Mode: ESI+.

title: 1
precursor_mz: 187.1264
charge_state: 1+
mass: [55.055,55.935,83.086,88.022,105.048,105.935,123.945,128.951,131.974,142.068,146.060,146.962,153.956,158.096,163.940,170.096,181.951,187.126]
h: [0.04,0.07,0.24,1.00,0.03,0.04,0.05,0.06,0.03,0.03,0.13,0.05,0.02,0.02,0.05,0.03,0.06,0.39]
annotation: ["C4H7+",null,"C6H11+","C3H6NS+ (loss of C6H13N)",null,null,null,null,null,null,null,null,null,null,null,null,null,"C9H19N2S+ (precursor)"]
Call: [M+H]+ of C9H18N2S; a weak lead is 3-cyclohexyl-1,1-dimethylthiourea, CN(C)C(=S)NC1CCCCC1 or something close to it. (p = 0.52). Eluted at 5.7 min. Energy setting: 30.
Possible structures for C9H18N2S [M+H]+ (probability): 0.46 3-cyclohexyl-1,1-dimethylthiourea, CN(C)C(=S)NC1CCCCC1; 0.54 none of these

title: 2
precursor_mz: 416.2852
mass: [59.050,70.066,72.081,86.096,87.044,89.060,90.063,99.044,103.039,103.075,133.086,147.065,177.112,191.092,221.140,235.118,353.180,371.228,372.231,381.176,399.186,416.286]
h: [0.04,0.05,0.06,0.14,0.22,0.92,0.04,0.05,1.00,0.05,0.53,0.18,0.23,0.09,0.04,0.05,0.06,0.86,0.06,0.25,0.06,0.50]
annotation: ["C3H7O+",null,null,null,"C4H7O2+","C4H9O2+",null,"C5H7O2+","C4H7O3+","C5H11O2+",null,"C6H11O4+","C8H17O4+","C8H15O5+",null,null,null,"C16H35O9+ (loss of C2H7N)",null,null,null,"C18H42NO9+ (precursor)"]
Call: Likely formula C18H38O9 ([M+NH4]+, ion C18H42NO9+). (p = 0.75). Eluted at 5.7 min. Energy setting: 30.

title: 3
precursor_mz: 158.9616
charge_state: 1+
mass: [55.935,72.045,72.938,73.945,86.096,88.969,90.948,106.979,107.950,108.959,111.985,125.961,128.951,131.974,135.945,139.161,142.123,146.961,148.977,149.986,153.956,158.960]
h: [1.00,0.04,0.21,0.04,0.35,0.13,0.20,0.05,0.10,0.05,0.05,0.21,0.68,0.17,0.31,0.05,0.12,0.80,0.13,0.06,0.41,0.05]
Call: Likely inorganic or metal-containing ion. (p = 0.80). Eluted at 5.8 min. Energy setting: 30.

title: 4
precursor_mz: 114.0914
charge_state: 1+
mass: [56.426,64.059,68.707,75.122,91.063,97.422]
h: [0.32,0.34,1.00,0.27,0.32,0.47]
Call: Best ion formula, uncertain: C6H12NO+. A better scan would help confirm this. Some main peaks are unassigned, so the spectrum may be mixed. Eluted at 5.8 min. Energy setting: 30.

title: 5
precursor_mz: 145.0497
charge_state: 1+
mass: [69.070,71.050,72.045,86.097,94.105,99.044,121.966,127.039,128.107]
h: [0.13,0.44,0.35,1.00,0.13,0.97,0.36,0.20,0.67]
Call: Losses from the precursor: CH2O2 to 99.044, C2H2O3 to 71.050. Low-mass fragments fit 127.039 C6H7O3+, 99.044 C5H7O2+, 72.045 C3H6NO+, 71.050 C4H7O+, 69.070 C5H9+. No formula scored well. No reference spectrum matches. The spectrum may be mixed. Eluted at 5.8 min. Energy setting: 30.

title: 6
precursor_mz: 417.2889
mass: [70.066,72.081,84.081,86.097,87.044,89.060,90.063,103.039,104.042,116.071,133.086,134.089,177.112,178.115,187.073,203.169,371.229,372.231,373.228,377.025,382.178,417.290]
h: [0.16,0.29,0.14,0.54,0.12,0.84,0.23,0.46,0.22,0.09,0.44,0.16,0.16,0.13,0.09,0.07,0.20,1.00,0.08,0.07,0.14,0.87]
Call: Best ion formula, uncertain: C18H42NO9+. What was isolated is the M+1 isotope of that ion. (p = 0.75). Eluted at 5.8 min. Energy setting: 30.

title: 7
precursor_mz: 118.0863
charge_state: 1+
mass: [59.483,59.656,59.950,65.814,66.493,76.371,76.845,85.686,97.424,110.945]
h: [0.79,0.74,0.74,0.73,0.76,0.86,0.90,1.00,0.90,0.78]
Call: Best ion formula, uncertain: C5H12NO2+. A better scan would help confirm this. Some main peaks are unassigned, so the spectrum may be mixed. Eluted at 5.8 min. Energy setting: 30.

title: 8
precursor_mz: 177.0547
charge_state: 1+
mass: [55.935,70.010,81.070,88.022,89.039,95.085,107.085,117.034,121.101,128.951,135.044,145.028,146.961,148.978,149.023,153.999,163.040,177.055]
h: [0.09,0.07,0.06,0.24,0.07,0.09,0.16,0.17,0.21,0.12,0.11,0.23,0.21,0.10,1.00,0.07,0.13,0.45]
annotation: [null,null,null,null,"C7H5+ (loss of C3H4O3)",null,null,"C8H5O+ (loss of C2H4O2)",null,null,"C8H7O2+ (loss of C2H2O)","C9H5O2+ (loss of CH4O)",null,null,"C8H5O3+ (loss of C2H4)",null,"C9H7O3+ (loss of CH2)","C10H9O3+ (precursor)"]
Call: Best ion formula, uncertain: C10H9O3+. (p = 0.55) The spectrum may be mixed. Eluted at 5.8 min. Energy setting: 30.

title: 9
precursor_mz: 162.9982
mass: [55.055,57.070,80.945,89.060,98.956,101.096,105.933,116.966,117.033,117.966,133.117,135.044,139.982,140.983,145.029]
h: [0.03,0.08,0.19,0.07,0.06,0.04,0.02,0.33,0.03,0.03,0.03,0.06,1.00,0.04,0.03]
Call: Likely inorganic or metal-containing ion. (p = 0.80) The spectrum may be mixed. Eluted at 5.8 min. Energy setting: 30.

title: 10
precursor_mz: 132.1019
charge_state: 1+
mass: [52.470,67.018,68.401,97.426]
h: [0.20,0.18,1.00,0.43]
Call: Ion formula C6H14NO2+; adduct and structure open. A better scan would help confirm this. Some main peaks are unassigned, so the spectrum may be mixed. Eluted at 5.8 min. Energy setting: 30.

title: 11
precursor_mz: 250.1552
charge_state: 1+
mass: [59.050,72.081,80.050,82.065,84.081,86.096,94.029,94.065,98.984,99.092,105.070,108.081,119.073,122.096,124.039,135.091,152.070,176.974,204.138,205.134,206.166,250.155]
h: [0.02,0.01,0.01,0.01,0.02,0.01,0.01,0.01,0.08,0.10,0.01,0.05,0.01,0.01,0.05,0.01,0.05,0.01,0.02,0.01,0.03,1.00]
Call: Losses from the precursor: CO2 to 206.166, CH3NO to 205.134. Low-mass fragments fit 135.091 C8H11N2+, 122.096 C8H12N+, 108.081 C7H10N+, 105.070 C8H9+, 99.092 C5H11N2+, 94.065 C6H8N+, 94.029 C5H4NO+, 86.096 C5H12N+, 84.081 C5H10N+, 82.065 C5H8N+, 80.050 C5H6N+, 72.081 C4H10N+, 59.050 C3H7O+. Often a marker: 84.081 (lysine or pipecolate immonium); isomers are possible. No formula scored well. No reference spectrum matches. Eluted at 5.8 min. Energy setting: 30.

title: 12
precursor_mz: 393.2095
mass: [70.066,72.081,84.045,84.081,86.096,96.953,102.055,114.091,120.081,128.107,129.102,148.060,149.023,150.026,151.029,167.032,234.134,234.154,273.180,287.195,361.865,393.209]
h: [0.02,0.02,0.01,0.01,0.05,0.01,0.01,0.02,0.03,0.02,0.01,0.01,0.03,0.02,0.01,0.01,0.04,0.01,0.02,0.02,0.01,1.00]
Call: Low-mass fragments fit 129.102 C6H13N2O+, 128.107 C7H14NO+, 120.081 C8H10N+, 114.091 C6H12NO+, 102.055 C4H8NO2+, 86.096 C5H12N+, 84.081 C5H10N+, 84.045 C4H6NO+, 72.081 C4H10N+, 70.066 C4H8N+. Often a marker: 120.081 (phenylalanine immonium), 86.096 (leucine or isoleucine immonium), 84.081 (lysine or pipecolate immonium); isomers are possible. No formula scored well. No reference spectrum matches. Eluted at 5.8 min. Energy setting: 30.

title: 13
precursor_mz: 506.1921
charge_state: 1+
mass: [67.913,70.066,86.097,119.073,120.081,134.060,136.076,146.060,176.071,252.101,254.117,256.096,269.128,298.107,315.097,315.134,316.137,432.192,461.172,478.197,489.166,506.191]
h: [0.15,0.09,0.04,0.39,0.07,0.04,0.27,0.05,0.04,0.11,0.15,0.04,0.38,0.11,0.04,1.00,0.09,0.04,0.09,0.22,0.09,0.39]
annotation: [null,"C4H8N+","C5H12N+","C8H9N+•","C8H10N+","C8H8NO+","C8H10NO+","C9H8NO+","C10H10NO2+","C16H14NO2+","C16H16NO2+","C15H14NO3+","C16H17N2O2+","C17H16NO4+","C16H15N2O5+","C17H19N2O4+",null,"C25H26N3O4+ (loss of C2H2O3)","C26H25N2O6+ (loss of CH3NO)","C26H28N3O6+ (loss of CO)","C27H25N2O7+ (loss of NH3)","C27H28N3O7+ (precursor)"]
Call: Best ion formula, uncertain: C27H28N3O7+. Class: Carboxylic acids and derivatives. (p = 0.76). Eluted at 5.8 min. Energy setting: 30.
Possible structures for C27H27N3O7 [M+H]+ (probability): 0.12 NC1Cc2ccc(O)c(c2)Oc2ccc(cc2)CC(C(=O)O)NC(=O)C(Cc2ccc(O)cc2)NC1=O (in silico); 0.88 none of these

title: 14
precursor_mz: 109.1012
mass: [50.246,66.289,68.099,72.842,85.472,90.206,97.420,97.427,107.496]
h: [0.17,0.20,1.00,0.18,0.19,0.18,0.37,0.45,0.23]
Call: Best ion formula, uncertain: C8H13+. Possibly formed in the source. Some main peaks are unassigned, so the spectrum may be mixed. Eluted at 5.9 min. Energy setting: 30.

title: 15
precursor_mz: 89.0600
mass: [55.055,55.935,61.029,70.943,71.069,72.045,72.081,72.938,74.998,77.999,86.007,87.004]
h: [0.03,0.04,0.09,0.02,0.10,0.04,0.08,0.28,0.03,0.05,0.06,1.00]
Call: Ion formula C4H9O2+; adduct and structure open. A better scan would help confirm this. Some main peaks are unassigned, so the spectrum may be mixed. The spectrum may be mixed. Eluted at 5.9 min. Energy setting: 30.

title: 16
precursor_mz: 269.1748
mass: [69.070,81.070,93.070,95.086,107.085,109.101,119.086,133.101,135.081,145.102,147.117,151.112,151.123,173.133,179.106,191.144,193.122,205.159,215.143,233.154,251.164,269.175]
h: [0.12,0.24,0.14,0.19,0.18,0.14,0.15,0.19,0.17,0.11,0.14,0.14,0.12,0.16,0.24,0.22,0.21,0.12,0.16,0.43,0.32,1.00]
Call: Losses from the precursor: H2O to 251.164, 2 H2O to 233.154, 3 H2O to 215.143, CH2O2 + H2O to 205.159. Low-mass fragments fit 151.123 C9H15N2+, 151.112 C10H15O+, 147.117 C11H15+, 135.081 C9H11O+, 119.086 C9H11+, 109.101 C8H13+, 107.085 C8H11+, 95.086 C7H11+, 93.070 C7H9+, 81.070 C6H9+, 69.070 C5H9+. No formula scored well. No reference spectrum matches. Eluted at 5.9 min. Energy setting: 30.

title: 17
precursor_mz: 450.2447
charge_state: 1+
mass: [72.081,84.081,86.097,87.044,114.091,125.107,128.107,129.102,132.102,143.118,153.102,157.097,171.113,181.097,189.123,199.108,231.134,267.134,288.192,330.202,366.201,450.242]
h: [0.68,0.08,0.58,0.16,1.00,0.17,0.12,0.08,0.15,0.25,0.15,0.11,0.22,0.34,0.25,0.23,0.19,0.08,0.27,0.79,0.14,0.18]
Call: Losses from the precursor: C6H10O5 to 288.192. Low-mass fragments fit 171.113 C8H15N2O2+, 143.118 C7H15N2O+, 125.107 C7H13N2+, 114.091 C6H12NO+, 87.044 C4H7O2+, 86.097 C5H12N+, 84.081 C5H10N+, 72.081 C4H10N+. Often a marker: 86.097 (leucine or isoleucine immonium); isomers are possible. Formula candidates: C19H36N3O9+, score 0.46. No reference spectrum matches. Eluted at 5.9 min. Energy setting: 30.

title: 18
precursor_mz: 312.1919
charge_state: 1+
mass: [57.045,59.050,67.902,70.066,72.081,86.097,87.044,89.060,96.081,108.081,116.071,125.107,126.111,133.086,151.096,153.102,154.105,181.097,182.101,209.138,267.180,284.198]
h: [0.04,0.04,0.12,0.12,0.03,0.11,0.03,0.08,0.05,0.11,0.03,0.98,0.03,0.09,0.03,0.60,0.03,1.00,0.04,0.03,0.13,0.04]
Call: Formula candidates: C15H26N3O4+, score 0.70. Top candidate: [M+H]+ of C15H25N3O4. Under C15H26N3O4+: assigned ions: 284.198 C14H26N3O3+, 181.097 C9H13N2O2+, 153.102 C8H13N2O+, 125.107 C7H13N2+, 108.081 C7H10N+, 96.081 C6H10N+, 86.097 C5H12N+, 70.066 C4H8N+, 59.050 C3H7O+, 57.045 C2H5N2+. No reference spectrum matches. Eluted at 5.9 min. Energy setting: 30.

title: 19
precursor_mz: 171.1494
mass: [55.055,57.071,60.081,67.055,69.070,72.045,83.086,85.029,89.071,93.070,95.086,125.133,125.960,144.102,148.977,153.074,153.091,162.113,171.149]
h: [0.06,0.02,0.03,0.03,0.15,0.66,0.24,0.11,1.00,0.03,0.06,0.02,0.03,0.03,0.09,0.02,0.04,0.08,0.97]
annotation: ["C4H7+",null,null,null,"C5H9+","C3H6NO+ (loss of C6H13N)","C6H11+ (loss of C3H8N2O)",null,"C3H9N2O+ (loss of C6H10)",null,"C7H11+ (loss of C2H8N2O)",null,null,null,null,null,null,null,"C9H19N2O+ (precursor)"]
Call: Likely formula C9H18N2O ([M+H]+, ion C9H19N2O+). (p = 0.87). Eluted at 5.9 min. Energy setting: 30.
Possible structures for C9H18N2O [M+H]+ (probability): 0.27 3-Cyclohexyl-1,1-dimethylurea, CN(C)C(=O)NC1CCCCC1; 0.73 none of these

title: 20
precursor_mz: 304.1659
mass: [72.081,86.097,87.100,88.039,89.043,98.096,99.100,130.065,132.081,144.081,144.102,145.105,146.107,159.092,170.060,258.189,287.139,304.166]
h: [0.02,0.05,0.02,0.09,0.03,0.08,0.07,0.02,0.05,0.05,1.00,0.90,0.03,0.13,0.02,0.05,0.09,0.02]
annotation: [null,"C5H12N+",null,"C3H6NO2+",null,"C6H12N+",null,null,"C9H10N+","C10H10N+","C7H14NO2+",null,null,"C10H11N2+",null,null,"C16H19N2O3+ (loss of NH3)","C16H22N3O3+ (precursor)"]
Call: [M+H]+ of C16H21N3O3; probably tryptophylvaline, CC(C)C(NC(=O)C(N)Cc1c[nH]c2ccccc12)C(=O)O or a near isomer. A better scan would help confirm this. (p = 0.70) The spectrum may be mixed. Eluted at 6.0 min. Energy setting: 30.
Possible structures for C16H21N3O3 [M+H]+ (probability): 0.70 tryptophylvaline, CC(C)C(NC(=O)C(N)Cc1c[nH]c2ccccc12)C(=O)O; 0.30 none of these

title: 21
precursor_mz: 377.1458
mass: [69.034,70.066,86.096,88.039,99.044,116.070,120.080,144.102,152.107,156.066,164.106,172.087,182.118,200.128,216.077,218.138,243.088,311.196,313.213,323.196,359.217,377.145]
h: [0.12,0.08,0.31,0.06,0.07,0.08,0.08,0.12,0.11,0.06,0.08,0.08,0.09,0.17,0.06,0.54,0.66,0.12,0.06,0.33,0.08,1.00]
annotation: ["C4H5O+","C4H8N+","C5H12N+","C3H6NO2+","C5H7O2+","C5H10NO2+","C8H10N+","C7H14NO2+","C9H14NO+","C7H10NO3+","C10H14NO+","C10H10N3+","C10H16NO2+",null,"C11H10N3O2+",null,"C12H11N4O2+",null,null,null,null,"C17H21N4O6+ (precursor)"]
Call: Tentatively Riboflavin, Cc1cc2nc3c(=O)[nH]c(=O)nc-3n(CC(O)C(O)C(O)CO)c2cc1C (C17H20N4O6, [M+H]+). (p = 0.56) The spectrum may be mixed. Eluted at 6.0 min. Energy setting: 30.
Possible structures for C17H20N4O6 [M+H]+ (probability): 0.56 Riboflavin, Cc1cc2nc3c(=O)[nH]c(=O)nc-3n(CC(O)C(O)C(O)CO)c2cc1C; 0.09 Cc1ccc2c(nc3c(=O)[nH]c(=O)nc-3n2CC(O)C(O)C(O)CO)c1C; 0.35 none of these

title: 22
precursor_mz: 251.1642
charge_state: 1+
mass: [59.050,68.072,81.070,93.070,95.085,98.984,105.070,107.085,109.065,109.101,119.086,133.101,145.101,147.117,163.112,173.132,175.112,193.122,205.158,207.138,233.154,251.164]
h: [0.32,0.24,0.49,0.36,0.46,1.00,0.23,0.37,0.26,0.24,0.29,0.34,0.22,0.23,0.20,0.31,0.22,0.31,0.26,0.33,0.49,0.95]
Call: Losses from the precursor: H2O to 233.154, CH2O2 to 205.158. Low-mass fragments fit 173.132 C13H17+, 163.112 C11H15O+, 147.117 C11H15+, 145.101 C11H13+, 119.086 C9H11+, 109.101 C8H13+, 109.065 C7H9O+, 107.085 C8H11+, 105.070 C8H9+, 95.085 C7H11+, 93.070 C7H9+, 81.070 C6H9+, 59.050 C3H7O+. No formula scored well. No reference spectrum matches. Eluted at 6.0 min. Energy setting: 30.

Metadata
Mass spectrometer: Thermo Scientific Q Exactive Plus
Repository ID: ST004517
